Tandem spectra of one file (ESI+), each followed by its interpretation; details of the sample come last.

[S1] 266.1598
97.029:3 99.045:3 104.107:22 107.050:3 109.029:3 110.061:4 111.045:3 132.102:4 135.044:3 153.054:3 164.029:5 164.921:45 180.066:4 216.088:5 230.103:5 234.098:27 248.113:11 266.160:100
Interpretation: Tentative composition C11H24NO6+. A better scan would help confirm this. Eluted at 0.6 min.

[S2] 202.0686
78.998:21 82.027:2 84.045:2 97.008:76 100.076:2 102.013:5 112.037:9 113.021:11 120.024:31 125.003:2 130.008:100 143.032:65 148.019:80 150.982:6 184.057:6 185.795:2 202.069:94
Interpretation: Ion formula C6H13NNaO5+; adduct and structure open. Much of the strong signal is not assigned to this ion. Eluted at 0.6 min.

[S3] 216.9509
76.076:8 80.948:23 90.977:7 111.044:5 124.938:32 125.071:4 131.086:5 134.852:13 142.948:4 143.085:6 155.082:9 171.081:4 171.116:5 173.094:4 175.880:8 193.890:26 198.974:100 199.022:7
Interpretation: Likely inorganic or metal-containing ion. Estimated probability 0.80. Eluted at 0.6 min.

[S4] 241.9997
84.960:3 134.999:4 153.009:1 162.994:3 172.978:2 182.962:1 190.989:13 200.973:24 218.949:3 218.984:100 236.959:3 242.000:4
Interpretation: Likely inorganic or metal-containing ion. Estimated probability 0.80. Eluted at 0.6 min.

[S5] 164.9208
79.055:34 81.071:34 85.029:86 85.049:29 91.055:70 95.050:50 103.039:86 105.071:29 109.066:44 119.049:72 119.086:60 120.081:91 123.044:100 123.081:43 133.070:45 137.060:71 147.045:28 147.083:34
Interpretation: No formula scored well. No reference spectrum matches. Eluted at 0.6 min.

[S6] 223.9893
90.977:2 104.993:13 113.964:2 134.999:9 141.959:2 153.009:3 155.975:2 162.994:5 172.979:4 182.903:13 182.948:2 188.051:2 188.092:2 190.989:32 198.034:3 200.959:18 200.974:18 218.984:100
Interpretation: Likely inorganic or metal-containing ion. Estimated probability 0.80. Eluted at 0.6 min.

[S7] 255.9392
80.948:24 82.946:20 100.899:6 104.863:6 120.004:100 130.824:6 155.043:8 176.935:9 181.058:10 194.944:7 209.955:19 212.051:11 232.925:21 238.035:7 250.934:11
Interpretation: Likely inorganic or metal-containing ion. A better scan would help confirm this. Estimated probability 0.78. Eluted at 0.6 min.

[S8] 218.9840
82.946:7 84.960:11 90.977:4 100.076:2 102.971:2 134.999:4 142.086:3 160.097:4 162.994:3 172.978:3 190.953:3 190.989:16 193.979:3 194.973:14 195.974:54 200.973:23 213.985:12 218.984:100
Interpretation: Likely inorganic or metal-containing ion. Estimated probability 0.80. Eluted at 0.6 min.

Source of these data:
Source given for the study: environmental samples
Acquired on: Q Exactive
Preparation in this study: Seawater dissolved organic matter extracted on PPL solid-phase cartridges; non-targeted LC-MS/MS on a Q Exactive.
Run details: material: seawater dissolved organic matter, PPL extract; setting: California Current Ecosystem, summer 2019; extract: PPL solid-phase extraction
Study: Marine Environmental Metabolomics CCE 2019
